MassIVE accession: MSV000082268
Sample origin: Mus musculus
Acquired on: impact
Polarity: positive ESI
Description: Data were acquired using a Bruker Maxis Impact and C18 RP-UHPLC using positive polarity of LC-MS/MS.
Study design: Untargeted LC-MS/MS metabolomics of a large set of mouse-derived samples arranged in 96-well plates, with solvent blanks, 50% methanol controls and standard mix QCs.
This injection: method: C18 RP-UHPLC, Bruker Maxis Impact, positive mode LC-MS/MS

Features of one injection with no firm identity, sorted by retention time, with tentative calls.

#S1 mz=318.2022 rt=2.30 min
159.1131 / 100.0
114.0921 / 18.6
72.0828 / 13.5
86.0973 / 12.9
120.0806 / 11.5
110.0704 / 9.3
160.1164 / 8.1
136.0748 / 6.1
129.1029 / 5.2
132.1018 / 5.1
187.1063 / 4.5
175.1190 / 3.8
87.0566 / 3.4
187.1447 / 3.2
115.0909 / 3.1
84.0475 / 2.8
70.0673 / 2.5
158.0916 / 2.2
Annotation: Likely formula C14H27N3O5 ([M+H]+, ion C14H28N3O5+). Likely class: Carboxylic acids and derivatives. This scan alone may not settle the call.
Ranked candidates for C14H27N3O5 [M+H]+: Ser-Val-Leu, CC(C)CC(NC(=O)C(NC(=O)C(N)CO)C(C)C)C(=O)O, p=7%; Ser-Val-Ile, CCC(C)C(NC(=O)C(NC(=O)C(N)CO)C(C)C)C(=O)O, p=5%; other, p=88%
Assigned peaks: 86.0973 C5H12N+; 110.0704 C5H8N3+; 114.0921 C6H12NO+; 132.1018 C6H14NO2+ loss of C8H14N2O3; 159.1131 C7H15N2O2+ loss of C7H13NO3

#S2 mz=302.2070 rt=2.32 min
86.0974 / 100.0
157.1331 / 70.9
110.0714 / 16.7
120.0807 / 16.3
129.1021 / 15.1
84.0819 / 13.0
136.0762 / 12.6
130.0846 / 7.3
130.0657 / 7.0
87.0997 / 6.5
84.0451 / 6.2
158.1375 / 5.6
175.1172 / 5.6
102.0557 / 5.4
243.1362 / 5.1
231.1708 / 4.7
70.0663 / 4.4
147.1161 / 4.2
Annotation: Likely formula C14H27N3O4 ([M+H]+, ion C14H28N3O4+). This scan alone may not settle the call.
Ranked candidates for C14H27N3O4 [M+H]+: Ala-Ile-Val, CCC(C)C(NC(=O)C(C)N)C(=O)NC(C(=O)O)C(C)C, p=9%; Ala-Leu-Val, CC(C)CC(NC(=O)C(C)N)C(=O)NC(C(=O)O)C(C)C, p=4%; other, p=87%
Assigned peaks: 84.0451 C4H6NO+; 86.0974 C5H12N+; 102.0557 C4H8NO2+; 110.0714 C5H8N3+ loss of C9H20O4; 130.0657 C9H8N+ loss of C5H20N2O4; 147.1161 C11H15+ loss of C3H13N3O4; 157.1331 C8H17N2O+ loss of C6H11NO3; 231.1708 C11H23N2O3+ loss of C3H5NO

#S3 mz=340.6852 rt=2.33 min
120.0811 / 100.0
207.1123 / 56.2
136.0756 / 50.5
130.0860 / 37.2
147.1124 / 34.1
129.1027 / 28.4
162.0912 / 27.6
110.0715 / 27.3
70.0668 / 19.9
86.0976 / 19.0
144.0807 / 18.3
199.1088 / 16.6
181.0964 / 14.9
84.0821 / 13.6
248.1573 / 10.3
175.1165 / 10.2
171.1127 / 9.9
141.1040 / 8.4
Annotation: Small ions: 130.0860 C6H12NO2+, 110.0715 C5H8N3+. Often a marker: 110.0715 (histidine immonium); isomers are possible. No formula scored well. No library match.

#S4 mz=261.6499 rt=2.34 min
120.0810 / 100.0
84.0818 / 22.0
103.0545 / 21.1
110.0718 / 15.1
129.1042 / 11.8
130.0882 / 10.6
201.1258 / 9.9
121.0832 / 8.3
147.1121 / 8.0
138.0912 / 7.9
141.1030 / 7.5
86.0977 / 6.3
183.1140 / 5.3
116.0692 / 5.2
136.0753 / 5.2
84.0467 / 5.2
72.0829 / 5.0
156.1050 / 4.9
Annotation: No formula scored well. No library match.

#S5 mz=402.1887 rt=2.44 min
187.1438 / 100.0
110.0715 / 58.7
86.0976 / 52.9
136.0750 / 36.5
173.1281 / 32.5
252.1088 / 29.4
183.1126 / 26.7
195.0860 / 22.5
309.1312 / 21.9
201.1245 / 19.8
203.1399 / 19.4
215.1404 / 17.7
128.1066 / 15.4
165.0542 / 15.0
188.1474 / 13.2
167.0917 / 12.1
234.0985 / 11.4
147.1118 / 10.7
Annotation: Small ions: 167.0917 C6H15O5+, 110.0715 C5H8N3+. Often a marker: 110.0715 (histidine immonium); isomers are possible. No formula scored well. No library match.

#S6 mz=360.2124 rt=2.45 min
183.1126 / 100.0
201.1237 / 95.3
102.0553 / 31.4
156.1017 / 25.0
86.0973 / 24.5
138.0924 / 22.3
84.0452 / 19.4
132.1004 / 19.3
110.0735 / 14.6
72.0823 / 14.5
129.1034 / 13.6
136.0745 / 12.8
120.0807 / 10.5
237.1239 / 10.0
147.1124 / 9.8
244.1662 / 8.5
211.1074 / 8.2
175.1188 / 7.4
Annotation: [M+H]+ of C16H29N3O6; a weak lead is Glu-Val-Leu, CC(C)CC(NC(=O)C(NC(=O)C(N)CCC(=O)O)C(C)C)C(=O)O or something close to it.
Ranked candidates for C16H29N3O6 [M+H]+: Glu-Val-Leu, CC(C)CC(NC(=O)C(NC(=O)C(N)CCC(=O)O)C(C)C)C(=O)O, p=32%; Glu-Val-Ile, CCC(C)C(NC(=O)C(NC(=O)C(N)CCC(=O)O)C(C)C)C(=O)O, p=11%; other, p=57%
Assigned peaks: 84.0452 C4H6NO+; 86.0973 C5H12N+; 102.0553 C4H8NO2+; 138.0924 C8H12NO+; 147.1124 C6H15N2O2+; 156.1017 C8H14NO2+; 183.1126 C9H15N2O2+ loss of C7H15NO4; 201.1237 C9H17N2O3+ loss of C7H13NO3; 211.1074 C10H15N2O3+ loss of C6H15NO3; 244.1662 C11H22N3O3+ loss of C5H8O3

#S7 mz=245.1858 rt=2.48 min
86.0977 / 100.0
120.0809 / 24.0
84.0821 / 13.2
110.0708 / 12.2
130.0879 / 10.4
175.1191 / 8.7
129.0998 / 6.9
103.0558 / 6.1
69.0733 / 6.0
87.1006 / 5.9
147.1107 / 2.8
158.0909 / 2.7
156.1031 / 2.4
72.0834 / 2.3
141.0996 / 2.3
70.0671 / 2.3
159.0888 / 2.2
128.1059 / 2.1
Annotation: Ion formula C12H25N2O3+; adduct and structure open. This scan alone may not settle the call.

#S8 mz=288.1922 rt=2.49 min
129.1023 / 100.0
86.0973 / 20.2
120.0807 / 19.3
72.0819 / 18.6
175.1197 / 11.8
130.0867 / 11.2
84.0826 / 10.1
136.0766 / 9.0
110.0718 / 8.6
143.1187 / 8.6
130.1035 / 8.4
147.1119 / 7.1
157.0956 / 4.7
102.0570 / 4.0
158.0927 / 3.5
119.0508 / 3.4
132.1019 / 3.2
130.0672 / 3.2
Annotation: Likely formula C13H25N3O4 ([M+H]+, ion C13H26N3O4+).
Ranked candidates for C13H25N3O4 [M+H]+: Gly-Val-Ile, CCC(C)C(NC(=O)C(NC(=O)CN)C(C)C)C(=O)O, p=9%; Gly-Val-Leu, CC(C)CC(NC(=O)C(NC(=O)CN)C(C)C)C(=O)O, p=7%; other, p=84%
Assigned peaks: 86.0973 C5H12N+; 110.0718 C5H8N3+ loss of C8H18O4; 130.0867 C6H12NO2+ loss of C7H14N2O2; 143.1187 C7H15N2O+ loss of C6H11NO3

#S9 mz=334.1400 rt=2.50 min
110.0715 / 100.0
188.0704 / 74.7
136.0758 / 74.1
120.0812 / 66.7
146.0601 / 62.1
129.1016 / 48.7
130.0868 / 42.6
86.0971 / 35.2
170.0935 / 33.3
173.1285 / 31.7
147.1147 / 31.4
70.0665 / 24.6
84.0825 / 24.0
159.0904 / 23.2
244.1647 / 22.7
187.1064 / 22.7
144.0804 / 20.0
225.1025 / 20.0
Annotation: [M+H]+ of C16H19N3O5; a weak lead is Golotimod, NC(CCC(=O)NC(Cc1c[nH]c2ccccc12)C(=O)O)C(=O)O or something close to it. Likely class: Carboxylic acids and derivatives.
Assigned peaks: 86.0971 C5H12N+; 110.0715 C5H8N3+; 130.0868 C6H12NO2+; 144.0804 C10H10N+ loss of C6H10N2O5; 146.0601 C9H8NO+ loss of C7H12N2O4; 188.0704 C11H10NO2+ loss of C5H10N2O3; 225.1025 C14H13N2O+ loss of C2H7NO4

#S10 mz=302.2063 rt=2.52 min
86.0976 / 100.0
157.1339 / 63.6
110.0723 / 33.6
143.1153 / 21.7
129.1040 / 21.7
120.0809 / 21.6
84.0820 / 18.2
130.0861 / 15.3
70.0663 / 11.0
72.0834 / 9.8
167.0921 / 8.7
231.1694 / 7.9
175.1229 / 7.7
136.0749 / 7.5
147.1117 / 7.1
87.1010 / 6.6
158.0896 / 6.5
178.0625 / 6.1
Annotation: Ion formula C14H28N3O4+; adduct and structure open. This scan alone may not settle the call.

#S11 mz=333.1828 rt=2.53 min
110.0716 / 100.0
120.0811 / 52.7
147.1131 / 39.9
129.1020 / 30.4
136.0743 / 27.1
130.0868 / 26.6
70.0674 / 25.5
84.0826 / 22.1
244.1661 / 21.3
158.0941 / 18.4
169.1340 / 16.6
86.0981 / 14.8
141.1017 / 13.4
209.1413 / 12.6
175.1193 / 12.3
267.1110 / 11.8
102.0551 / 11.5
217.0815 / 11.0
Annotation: Small ions: 169.1340 C9H17N2O+, 147.1131 C6H15N2O2+, 130.0868 C6H12NO2+, 110.0716 C5H8N3+, 102.0551 C4H8NO2+. Often a marker: 110.0716 (histidine immonium); isomers are possible. No formula scored well. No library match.

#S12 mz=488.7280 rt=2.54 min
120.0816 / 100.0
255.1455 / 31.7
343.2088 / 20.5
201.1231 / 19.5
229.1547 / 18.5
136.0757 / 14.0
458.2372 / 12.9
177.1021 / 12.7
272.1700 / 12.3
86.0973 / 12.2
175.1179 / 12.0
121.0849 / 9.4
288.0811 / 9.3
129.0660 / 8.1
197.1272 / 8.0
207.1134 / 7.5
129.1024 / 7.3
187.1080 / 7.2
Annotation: Small ions: 129.0660 C5H9N2O2+. No formula scored well. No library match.

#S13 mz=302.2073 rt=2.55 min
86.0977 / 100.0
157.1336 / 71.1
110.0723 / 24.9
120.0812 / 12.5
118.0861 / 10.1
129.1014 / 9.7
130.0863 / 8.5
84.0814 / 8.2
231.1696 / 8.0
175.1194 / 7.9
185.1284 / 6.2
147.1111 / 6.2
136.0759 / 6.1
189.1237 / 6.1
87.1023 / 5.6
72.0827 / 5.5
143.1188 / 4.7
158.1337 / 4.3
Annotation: Likely formula C14H27N3O4 ([M+H]+, ion C14H28N3O4+).
Ranked candidates for C14H27N3O4 [M+H]+: Ala-Ile-Val, CCC(C)C(NC(=O)C(C)N)C(=O)NC(C(=O)O)C(C)C, p=10%; Ala-Leu-Val, CC(C)CC(NC(=O)C(C)N)C(=O)NC(C(=O)O)C(C)C, p=5%; other, p=85%
Assigned peaks: 84.0814 C5H10N+; 110.0723 C5H8N3+ loss of C9H20O4; 118.0861 C5H12NO2+ loss of C9H16N2O2; 130.0863 C6H12NO2+ loss of C8H16N2O2; 143.1188 C7H15N2O+ loss of C7H13NO3; 157.1336 C8H17N2O+ loss of C6H11NO3; 185.1284 C9H17N2O2+ loss of C5H11NO2; 189.1237 C8H17N2O3+ loss of C6H11NO; 231.1696 C11H23N2O3+ loss of C3H5NO

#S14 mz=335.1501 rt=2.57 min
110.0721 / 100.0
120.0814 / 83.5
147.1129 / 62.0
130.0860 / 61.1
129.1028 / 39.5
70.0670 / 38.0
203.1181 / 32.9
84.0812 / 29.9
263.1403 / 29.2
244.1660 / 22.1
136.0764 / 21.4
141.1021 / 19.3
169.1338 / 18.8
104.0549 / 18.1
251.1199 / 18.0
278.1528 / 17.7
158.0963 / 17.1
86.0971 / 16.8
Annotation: Candidate ion formulas, none certain: C19H19N4O2+ (78% of fragment height). Top candidate: [M+H]+ of C19H18N4O2. Under C19H19N4O2+: fragments: 203.1181 C12H15N2O+, 158.0963 C11H12N+, 141.1021 C7H13N2O+, 130.0860 C6H12NO2+, 110.0721 C5H8N3+, 86.0971 C5H12N+, 84.0812 C5H10N+. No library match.

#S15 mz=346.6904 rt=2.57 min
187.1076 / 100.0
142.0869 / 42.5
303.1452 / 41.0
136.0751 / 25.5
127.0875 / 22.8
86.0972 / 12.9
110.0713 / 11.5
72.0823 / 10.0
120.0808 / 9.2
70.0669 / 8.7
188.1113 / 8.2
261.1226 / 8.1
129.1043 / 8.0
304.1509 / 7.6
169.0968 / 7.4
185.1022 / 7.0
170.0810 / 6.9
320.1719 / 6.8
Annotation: Small ions: 142.0869 C7H12NO2+, 110.0713 C5H8N3+. No formula scored well. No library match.

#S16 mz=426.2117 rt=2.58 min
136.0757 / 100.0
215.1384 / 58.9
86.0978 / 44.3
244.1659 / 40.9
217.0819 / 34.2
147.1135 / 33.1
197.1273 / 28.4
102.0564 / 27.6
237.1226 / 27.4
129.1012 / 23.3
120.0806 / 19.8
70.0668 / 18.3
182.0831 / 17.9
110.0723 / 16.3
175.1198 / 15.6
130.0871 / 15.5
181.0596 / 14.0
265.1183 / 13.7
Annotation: Small ions: 147.1135 C6H15N2O2+. No formula scored well. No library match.

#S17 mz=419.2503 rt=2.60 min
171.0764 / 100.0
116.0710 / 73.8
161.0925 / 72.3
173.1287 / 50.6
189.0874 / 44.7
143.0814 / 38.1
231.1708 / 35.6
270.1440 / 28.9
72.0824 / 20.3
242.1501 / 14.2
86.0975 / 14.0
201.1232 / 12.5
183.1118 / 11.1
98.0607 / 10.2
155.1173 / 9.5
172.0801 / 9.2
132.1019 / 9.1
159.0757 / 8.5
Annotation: [M+H]+ of C18H34N4O7; a weak lead is CC(C)CC(NC(=O)C(NC(=O)C(NC(=O)C(N)CO)C(C)O)C(C)C)C(=O)O or something close to it.
Ranked candidates for C18H34N4O7 [M+H]+: CC(C)CC(NC(=O)C(NC(=O)C(NC(=O)C(N)CO)C(C)O)C(C)C)C(=O)O, p=22%; CCC(C)C(NC(=O)C(NC(=O)C(NC(=O)C(N)CO)C(C)O)C(C)C)C(=O)O (in silico), p=4%; other, p=74%
Assigned peaks: 98.0607 C5H8NO+; 116.0710 C5H10NO2+; 132.1019 C6H14NO2+; 143.0814 C6H11N2O2+; 155.1173 C8H15N2O+; 159.0757 C6H11N2O3+; 161.0925 C6H13N2O3+; 171.0764 C7H11N2O3+; 173.1287 C8H17N2O2+; 189.0874 C7H13N2O4+; 201.1232 C9H17N2O3+; 231.1708 C11H23N2O3+ loss of C7H12N2O4; 242.1501 C11H20N3O3+ loss of C7H15NO4; 270.1440 C12H20N3O4+ loss of C6H15NO3

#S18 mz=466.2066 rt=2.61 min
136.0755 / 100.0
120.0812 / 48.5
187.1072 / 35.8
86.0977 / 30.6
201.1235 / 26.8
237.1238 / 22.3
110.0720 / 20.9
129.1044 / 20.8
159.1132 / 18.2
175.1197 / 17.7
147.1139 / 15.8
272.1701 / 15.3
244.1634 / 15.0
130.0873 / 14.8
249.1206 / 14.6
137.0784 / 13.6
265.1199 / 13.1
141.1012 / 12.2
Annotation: Small ions: 159.1132 C7H15N2O2+. Candidate ion formulas, none certain: C22H29N5NaO5+ (73% of fragment height). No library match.

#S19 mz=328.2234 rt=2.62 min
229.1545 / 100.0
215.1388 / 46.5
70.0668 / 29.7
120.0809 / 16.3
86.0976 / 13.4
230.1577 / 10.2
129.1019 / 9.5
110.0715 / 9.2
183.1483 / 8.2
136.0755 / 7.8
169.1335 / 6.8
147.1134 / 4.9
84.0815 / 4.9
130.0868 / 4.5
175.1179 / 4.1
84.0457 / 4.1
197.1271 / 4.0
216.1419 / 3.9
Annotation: [M+H]+ of C16H29N3O4; a weak lead is CCC(C)C(NC(=O)C1CCCN1C(=O)C(N)C(C)C)C(=O)O or something close to it.
Ranked candidates for C16H29N3O4 [M+H]+: CCC(C)C(NC(=O)C1CCCN1C(=O)C(N)C(C)C)C(=O)O, p=32%; Diprotin B, CC(C)CC(NC(=O)C1CCCN1C(=O)C(N)C(C)C)C(=O)O, p=21%; Ile-Pro-Val, CCC(C)C(N)C(=O)N1CCCC1C(=O)NC(C(=O)O)C(C)C, p=4%; other, p=43%
Assigned peaks: 84.0815 C5H10N+; 110.0715 C5H8N3+; 130.0868 C6H12NO2+ loss of C10H18N2O2; 147.1134 C6H15N2O2+ loss of C10H15NO2; 169.1335 C9H17N2O+ loss of C7H13NO3; 215.1388 C10H19N2O3+ loss of C6H11NO; 229.1545 C11H21N2O3+ loss of C5H9NO

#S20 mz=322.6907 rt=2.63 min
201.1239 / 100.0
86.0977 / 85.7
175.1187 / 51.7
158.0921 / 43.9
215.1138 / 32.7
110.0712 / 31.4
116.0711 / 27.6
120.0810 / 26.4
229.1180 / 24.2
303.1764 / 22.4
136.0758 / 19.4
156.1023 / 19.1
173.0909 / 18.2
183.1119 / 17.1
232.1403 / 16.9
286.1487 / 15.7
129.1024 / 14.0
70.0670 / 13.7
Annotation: Small ions: 116.0711 C5H10NO2+, 110.0712 C5H8N3+. Often a marker: 110.0712 (histidine immonium); isomers are possible. No formula scored well. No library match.

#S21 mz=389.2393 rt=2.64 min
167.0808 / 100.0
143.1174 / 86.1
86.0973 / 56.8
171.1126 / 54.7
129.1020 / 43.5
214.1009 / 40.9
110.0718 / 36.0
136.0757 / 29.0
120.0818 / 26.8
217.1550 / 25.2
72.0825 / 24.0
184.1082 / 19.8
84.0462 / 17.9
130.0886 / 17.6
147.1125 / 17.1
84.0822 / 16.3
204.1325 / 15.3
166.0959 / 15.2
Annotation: Likely formula C17H32N4O6 ([M+H]+, ion C17H33N4O6+). This scan alone may not settle the call.
Ranked candidates for C17H32N4O6 [M+H]+: CC(C)CC(NC(=O)C(NC(=O)CN)C(C)O)C(=O)NC(C(=O)O)C(C)C (in silico), p=9%; CCC(C)C(NC(=O)C(NC(=O)CN)C(C)O)C(=O)NC(C(=O)O)C(C)C (in silico), p=3%; other, p=88%
Assigned peaks: 86.0973 C5H12N+; 110.0718 C5H8N3+; 143.1174 C7H15N2O+; 147.1125 C6H15N2O2+; 167.0808 C8H11N2O2+; 171.1126 C8H15N2O2+; 184.1082 C8H14N3O2+; 217.1550 C10H21N2O3+ loss of C7H12N2O3

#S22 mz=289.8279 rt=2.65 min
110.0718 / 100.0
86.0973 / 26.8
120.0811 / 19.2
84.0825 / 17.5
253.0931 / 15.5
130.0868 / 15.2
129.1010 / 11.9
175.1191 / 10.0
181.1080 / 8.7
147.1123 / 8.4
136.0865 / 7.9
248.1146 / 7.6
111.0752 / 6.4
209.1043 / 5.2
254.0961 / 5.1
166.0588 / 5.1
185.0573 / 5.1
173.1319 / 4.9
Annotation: No formula scored well. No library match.

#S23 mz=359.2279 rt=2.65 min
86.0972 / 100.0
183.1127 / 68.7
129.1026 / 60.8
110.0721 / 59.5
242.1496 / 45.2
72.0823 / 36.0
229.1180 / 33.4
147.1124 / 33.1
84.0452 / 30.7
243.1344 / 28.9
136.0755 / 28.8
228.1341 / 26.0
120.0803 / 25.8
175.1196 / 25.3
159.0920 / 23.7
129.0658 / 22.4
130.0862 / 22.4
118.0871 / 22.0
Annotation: Ion formula probably C16H31N4O5+. This scan alone may not settle the call.
Assigned peaks: 84.0452 C4H6NO+; 86.0972 C5H12N+; 110.0721 C5H8N3+; 118.0871 C5H12NO2+; 129.0658 C5H9N2O2+; 130.0862 C6H12NO2+; 147.1124 C6H15N2O2+; 159.0920 C10H11N2+; 175.1196 C6H15N4O2+ loss of C10H16O3; 183.1127 C9H15N2O2+ loss of C7H16N2O3; 228.1341 C10H18N3O3+ loss of C6H13NO2; 229.1180 C10H17N2O4+ loss of C6H14N2O; 242.1496 C11H20N3O3+ loss of C5H11NO2; 243.1344 C11H19N2O4+ loss of C5H12N2O

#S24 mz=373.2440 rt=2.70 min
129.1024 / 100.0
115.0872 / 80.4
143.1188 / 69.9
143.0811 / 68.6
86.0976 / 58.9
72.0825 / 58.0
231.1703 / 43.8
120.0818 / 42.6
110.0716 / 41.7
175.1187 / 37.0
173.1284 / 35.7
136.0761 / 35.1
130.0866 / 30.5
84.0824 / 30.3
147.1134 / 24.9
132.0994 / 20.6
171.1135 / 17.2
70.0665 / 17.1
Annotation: Ion formula probably C17H33N4O5+. This ion alone may not settle the call.
Assigned peaks: 110.0716 C5H8N3+; 115.0872 C5H11N2O+; 130.0866 C6H12NO2+; 143.0811 C6H11N2O2+; 143.1188 C7H15N2O+; 147.1134 C6H15N2O2+; 171.1135 C8H15N2O2+; 173.1284 C8H17N2O2+; 175.1187 C6H15N4O2+ loss of C11H18O3; 231.1703 C11H23N2O3+ loss of C6H10N2O2

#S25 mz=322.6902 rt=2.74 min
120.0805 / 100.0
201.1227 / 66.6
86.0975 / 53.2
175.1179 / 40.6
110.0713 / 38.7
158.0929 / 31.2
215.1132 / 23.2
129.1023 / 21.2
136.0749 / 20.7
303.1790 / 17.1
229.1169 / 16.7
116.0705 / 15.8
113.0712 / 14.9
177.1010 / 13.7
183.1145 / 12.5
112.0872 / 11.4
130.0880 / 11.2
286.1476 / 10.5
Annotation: Small ions: 116.0705 C5H10NO2+, 113.0712 C5H9N2O+, 112.0872 C5H10N3+, 110.0713 C5H8N3+. Often a marker: 110.0713 (histidine immonium); isomers are possible. No formula scored well. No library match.
